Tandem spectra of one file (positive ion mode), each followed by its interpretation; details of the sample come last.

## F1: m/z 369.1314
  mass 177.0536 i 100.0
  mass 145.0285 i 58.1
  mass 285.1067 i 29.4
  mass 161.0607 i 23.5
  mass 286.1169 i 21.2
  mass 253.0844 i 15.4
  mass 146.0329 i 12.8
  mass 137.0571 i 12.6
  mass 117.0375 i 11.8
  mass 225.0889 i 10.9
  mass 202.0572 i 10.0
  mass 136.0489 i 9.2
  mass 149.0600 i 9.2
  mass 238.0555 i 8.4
Ion formula C21H21O6+; adduct and structure open. Observed at 9.0 min.

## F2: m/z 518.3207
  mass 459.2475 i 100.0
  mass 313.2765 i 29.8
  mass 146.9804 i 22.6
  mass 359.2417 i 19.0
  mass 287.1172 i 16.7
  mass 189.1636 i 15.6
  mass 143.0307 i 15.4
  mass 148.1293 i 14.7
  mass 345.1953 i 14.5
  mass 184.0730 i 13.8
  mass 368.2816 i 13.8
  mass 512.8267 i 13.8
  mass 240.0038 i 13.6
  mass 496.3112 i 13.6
Assigned ions: 459.2475 C21H41NaO7P+, 189.1636 C14H21+. Tentatively the lipid LPC 16:0 (C24H50NO7P, [M+Na]+). Observed at 9.2 min.

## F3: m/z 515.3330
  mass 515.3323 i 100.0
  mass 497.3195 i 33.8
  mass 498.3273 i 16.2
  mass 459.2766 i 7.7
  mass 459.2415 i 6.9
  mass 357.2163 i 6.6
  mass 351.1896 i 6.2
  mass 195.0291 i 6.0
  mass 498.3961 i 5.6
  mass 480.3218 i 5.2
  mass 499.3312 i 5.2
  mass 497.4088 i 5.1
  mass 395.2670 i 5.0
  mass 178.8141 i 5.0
Tentative composition C29H48NaO6+. This scan alone may not settle the call. Observed at 9.3 min.

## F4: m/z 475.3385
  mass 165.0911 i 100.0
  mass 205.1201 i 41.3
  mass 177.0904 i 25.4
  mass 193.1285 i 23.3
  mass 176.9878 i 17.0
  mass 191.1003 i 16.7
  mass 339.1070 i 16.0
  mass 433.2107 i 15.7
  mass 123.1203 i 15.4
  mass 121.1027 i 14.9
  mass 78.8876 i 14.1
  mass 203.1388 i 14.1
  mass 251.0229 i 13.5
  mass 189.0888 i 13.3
Tentative composition C29H47O5+. This scan alone may not settle the call. Some main peaks are unassigned, so the spectrum may be mixed. Observed at 9.3 min.

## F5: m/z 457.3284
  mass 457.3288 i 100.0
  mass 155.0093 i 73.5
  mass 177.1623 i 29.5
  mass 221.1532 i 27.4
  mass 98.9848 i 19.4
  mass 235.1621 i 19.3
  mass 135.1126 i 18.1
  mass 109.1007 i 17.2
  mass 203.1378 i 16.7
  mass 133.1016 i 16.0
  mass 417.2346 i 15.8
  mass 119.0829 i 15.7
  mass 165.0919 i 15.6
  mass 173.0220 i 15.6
Tentative composition C29H45O4+. Observed at 9.4 min.

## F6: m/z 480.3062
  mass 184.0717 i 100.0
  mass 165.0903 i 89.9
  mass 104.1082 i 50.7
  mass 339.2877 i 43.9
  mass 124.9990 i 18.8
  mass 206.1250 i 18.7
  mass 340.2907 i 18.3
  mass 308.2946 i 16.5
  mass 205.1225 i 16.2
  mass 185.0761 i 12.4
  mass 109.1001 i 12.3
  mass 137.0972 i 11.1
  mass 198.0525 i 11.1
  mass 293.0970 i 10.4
Ion formula C23H47NO7P+; adduct and structure open. This scan alone may not settle the call. Observed at 9.4 min.

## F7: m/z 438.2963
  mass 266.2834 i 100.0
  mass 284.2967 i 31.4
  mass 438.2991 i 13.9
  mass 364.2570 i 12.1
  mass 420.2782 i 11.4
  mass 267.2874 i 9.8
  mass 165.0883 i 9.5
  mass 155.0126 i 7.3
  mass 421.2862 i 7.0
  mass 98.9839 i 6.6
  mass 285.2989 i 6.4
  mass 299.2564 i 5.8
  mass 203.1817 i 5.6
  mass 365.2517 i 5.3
Likely the lipid LPE O-16:1 (C21H44NO6P, [M+H]+). Observed at 9.4 min.

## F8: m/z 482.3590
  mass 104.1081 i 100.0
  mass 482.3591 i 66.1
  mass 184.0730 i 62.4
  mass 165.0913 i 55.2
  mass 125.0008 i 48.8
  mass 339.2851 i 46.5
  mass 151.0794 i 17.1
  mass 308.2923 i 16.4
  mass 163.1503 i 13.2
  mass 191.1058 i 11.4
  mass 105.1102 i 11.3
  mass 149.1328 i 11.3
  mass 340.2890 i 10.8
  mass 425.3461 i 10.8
Ion formula C24H53NO6P+; adduct and structure open. This scan alone may not settle the call. Observed at 9.4 min.

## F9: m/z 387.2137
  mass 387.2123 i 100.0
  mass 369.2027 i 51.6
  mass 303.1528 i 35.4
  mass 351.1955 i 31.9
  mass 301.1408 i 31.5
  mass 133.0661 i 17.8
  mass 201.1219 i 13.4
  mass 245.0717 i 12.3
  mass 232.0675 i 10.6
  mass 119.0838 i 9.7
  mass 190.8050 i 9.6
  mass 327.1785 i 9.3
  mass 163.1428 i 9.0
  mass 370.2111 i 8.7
Tentative composition C21H32NaO5+. Observed at 9.4 min.

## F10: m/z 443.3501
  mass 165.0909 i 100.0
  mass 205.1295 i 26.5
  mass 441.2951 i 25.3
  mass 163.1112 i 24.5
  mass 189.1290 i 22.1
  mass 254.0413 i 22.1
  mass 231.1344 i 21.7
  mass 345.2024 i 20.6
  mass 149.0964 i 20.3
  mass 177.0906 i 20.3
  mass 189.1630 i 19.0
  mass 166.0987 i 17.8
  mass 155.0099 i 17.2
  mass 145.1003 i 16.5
Assigned ions: 165.0909 C10H13O2+, 163.1112 C11H15O+. Ion formula C29H47O3+; adduct and structure open. Some main peaks are unassigned, so the spectrum may be mixed. Observed at 9.5 min.

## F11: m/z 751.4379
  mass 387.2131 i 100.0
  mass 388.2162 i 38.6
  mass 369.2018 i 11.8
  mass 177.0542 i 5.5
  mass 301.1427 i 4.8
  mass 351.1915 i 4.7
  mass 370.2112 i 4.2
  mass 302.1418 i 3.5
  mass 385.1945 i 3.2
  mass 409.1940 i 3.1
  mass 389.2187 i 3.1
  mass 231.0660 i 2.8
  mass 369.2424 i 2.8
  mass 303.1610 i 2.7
Candidate ion formulas, none certain: C37H68O13P+ 0.17. Observed at 9.6 min.

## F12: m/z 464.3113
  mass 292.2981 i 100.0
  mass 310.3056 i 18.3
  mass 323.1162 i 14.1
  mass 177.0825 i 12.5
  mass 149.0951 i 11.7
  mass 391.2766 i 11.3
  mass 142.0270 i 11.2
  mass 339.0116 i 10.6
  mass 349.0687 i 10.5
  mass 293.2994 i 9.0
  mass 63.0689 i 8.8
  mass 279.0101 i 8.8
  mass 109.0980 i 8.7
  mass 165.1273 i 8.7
Peaks explained: 165.1273 C11H17O+, 142.0270 C2H9NO4P+. Tentative composition C23H47NO6P+. Observed at 9.6 min.

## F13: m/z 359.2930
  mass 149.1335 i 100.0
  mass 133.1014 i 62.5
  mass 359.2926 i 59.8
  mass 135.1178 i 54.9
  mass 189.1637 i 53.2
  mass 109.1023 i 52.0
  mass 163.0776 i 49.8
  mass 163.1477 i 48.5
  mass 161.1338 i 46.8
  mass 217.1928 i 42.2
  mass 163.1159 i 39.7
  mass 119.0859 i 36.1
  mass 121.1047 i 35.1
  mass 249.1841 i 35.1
Fragment formulas: 149.1335 C11H17+, 135.1178 C10H15+, 133.1014 C10H13+. Ion formula C24H39O2+; adduct and structure open. Observed at 9.8 min.

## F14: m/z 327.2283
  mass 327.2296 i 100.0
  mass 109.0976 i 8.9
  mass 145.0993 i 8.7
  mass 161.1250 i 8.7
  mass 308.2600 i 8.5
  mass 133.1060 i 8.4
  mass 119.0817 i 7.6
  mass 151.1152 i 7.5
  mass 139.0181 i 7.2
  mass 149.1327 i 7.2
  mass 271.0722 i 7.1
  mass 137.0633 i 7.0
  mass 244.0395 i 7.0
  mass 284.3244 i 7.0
Tentative composition C20H32NaO2+. Observed at 9.8 min.

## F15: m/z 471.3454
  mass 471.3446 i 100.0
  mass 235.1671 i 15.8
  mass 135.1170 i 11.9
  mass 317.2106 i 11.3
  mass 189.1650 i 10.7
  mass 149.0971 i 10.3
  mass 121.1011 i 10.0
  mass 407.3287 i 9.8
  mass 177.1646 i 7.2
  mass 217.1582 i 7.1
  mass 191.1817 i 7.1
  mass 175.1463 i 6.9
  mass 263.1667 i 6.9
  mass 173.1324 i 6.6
[M+H]+ of C30H46O4, probably enoxolone, CC1(C(=O)O)CCC2(C)CCC3(C)C(=CC(=O)C4C5(C)CCC(O)C(C)(C)C5CCC43C)C2C1. Observed at 9.8 min.
Possible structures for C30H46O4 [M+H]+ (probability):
83% enoxolone, CC1(C(=O)O)CCC2(C)CCC3(C)C(=CC(=O)C4C5(C)CCC(O)C(C)(C)C5CCC43C)C2C1
17% not listed

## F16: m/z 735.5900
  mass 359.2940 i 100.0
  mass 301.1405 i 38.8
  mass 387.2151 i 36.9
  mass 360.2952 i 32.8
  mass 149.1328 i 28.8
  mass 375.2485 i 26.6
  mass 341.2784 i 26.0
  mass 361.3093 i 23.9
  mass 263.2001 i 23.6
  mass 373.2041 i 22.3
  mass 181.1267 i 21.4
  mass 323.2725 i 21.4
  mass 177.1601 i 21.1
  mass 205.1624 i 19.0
Tentative composition C48H79O5+. This scan alone may not settle the call. Observed at 10.0 min.

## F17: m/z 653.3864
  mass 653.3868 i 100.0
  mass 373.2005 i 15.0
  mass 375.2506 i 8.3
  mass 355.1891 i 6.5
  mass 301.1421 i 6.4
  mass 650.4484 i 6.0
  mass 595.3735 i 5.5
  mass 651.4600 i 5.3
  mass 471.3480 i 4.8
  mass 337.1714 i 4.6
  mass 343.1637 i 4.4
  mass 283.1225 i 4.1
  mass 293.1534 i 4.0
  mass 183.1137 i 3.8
C33H58NaO11+; most likely C33H58O11 as [M+Na]+. No structure assigned. This ion alone may not settle the call. Observed at 10.2 min.

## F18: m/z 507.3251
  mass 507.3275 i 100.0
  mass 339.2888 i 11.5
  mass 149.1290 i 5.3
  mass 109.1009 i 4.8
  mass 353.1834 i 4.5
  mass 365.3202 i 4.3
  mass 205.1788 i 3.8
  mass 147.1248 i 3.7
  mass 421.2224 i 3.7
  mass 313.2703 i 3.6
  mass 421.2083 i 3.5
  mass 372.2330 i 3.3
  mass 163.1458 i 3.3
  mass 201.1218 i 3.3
Small ions: 147.1248 C5H15N4O+, 109.1009 C8H13+. Observed at 10.2 min.

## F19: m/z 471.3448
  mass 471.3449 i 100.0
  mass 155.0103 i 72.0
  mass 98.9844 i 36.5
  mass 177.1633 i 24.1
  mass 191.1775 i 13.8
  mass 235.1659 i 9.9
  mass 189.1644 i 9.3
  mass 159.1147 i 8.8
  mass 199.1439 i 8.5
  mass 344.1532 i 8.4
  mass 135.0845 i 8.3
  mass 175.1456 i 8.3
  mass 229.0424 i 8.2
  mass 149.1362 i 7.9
Ion formula C30H47O4+; adduct and structure open. Observed at 10.2 min.

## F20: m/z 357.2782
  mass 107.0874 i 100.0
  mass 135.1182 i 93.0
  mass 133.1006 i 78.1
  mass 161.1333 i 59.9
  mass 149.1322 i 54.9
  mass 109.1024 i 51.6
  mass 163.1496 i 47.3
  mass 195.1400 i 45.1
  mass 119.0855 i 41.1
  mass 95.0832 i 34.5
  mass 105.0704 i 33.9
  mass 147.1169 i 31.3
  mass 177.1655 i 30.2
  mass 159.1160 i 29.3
Ion formula C24H37O2+; adduct and structure open. Observed at 10.2 min.

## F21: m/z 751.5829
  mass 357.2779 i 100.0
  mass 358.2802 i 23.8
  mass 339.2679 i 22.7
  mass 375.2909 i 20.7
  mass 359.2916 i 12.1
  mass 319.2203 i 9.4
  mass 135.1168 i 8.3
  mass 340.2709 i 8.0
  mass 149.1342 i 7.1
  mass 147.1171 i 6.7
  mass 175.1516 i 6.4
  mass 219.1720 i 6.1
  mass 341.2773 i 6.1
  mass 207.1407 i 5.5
Small ions: 147.1171 C11H15+, 135.1168 C10H15+. Observed at 10.3 min.

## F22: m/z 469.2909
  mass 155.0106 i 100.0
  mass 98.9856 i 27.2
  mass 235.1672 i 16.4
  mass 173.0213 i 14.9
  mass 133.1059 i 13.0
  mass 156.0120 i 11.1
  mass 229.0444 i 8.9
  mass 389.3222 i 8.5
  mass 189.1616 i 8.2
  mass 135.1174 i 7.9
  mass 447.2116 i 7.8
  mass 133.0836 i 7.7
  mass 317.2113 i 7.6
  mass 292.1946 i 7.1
Tentative composition C27H42NaO5+. Observed at 10.3 min.

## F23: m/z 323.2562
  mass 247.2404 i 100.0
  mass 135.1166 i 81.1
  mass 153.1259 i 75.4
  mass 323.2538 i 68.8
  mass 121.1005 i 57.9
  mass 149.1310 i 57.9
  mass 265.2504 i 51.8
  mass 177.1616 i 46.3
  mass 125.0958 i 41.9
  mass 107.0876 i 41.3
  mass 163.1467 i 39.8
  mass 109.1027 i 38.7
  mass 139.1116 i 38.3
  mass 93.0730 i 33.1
Small ions: 135.1166 C10H15+, 121.1005 C9H13+. Observed at 10.3 min.

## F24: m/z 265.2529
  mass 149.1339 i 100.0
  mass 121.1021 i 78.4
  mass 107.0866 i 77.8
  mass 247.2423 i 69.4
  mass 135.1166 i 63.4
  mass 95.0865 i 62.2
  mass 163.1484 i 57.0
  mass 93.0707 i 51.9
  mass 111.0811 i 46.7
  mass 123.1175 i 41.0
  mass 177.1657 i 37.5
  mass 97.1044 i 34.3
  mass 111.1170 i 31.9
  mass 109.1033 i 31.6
Losses from the precursor: H2O to 247.2423. Small ions: 163.1484 C12H19+, 135.1166 C10H15+, 123.1175 C9H15+, 121.1021 C9H13+, 111.1170 C8H15+, 111.0811 C7H11O+, 95.0865 C7H11+, 93.0707 C7H9+. Observed at 10.3 min.

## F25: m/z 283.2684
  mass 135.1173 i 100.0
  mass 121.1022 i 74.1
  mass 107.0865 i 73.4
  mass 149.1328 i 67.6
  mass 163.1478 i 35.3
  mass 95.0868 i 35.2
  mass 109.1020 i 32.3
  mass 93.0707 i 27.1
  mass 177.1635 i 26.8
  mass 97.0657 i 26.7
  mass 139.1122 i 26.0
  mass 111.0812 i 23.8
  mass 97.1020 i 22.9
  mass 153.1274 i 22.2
Unassigned. Observed at 10.3 min.

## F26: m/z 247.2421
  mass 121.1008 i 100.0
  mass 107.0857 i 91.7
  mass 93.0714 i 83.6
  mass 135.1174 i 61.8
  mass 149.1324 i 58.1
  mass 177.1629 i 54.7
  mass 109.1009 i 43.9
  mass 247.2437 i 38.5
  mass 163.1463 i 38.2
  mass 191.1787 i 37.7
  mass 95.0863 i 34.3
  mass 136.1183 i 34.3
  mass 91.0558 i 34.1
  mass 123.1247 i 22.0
Assigned ions: 149.1324 C11H17+, 135.1174 C10H15+, 121.1008 C9H13+, 107.0857 C8H11+. Ion formula C18H31+; adduct and structure open. Observed at 10.3 min.

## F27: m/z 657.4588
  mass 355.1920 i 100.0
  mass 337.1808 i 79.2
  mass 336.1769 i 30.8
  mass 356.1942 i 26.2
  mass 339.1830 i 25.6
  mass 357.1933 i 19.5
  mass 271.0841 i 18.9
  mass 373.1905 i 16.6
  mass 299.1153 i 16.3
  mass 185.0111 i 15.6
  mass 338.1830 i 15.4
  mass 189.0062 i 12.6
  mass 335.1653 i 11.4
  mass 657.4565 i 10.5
Candidate ion formulas, none certain: C35H66N2O7P+ 0.16. Observed at 10.5 min.

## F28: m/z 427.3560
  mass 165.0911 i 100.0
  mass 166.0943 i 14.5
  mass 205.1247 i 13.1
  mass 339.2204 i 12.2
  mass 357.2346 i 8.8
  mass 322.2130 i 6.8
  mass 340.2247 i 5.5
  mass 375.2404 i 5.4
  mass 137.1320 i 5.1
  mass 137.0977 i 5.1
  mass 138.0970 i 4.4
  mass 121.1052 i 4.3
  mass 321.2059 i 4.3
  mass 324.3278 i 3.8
Peaks explained: 165.0911 C10H13O2+, 137.1320 C10H17+. C29H47O2+; most likely C29H46O2 as [M+H]+. No structure assigned. Observed at 10.6 min.

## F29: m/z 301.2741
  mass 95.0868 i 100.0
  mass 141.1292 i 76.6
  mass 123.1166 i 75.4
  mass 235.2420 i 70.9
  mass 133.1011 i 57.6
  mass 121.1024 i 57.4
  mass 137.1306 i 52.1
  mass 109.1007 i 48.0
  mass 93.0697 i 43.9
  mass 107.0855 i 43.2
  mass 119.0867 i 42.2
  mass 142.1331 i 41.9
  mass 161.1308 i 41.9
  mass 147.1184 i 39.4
Tentative composition C18H37O3+. Observed at 10.6 min.

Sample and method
Species: Homo sapiens
Instrument: maXis
Study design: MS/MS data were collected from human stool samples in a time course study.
Sample metadata: material: stool; method: maXis instrument, MS/MS
Study: Human Stool Study from Human Stool
MassIVE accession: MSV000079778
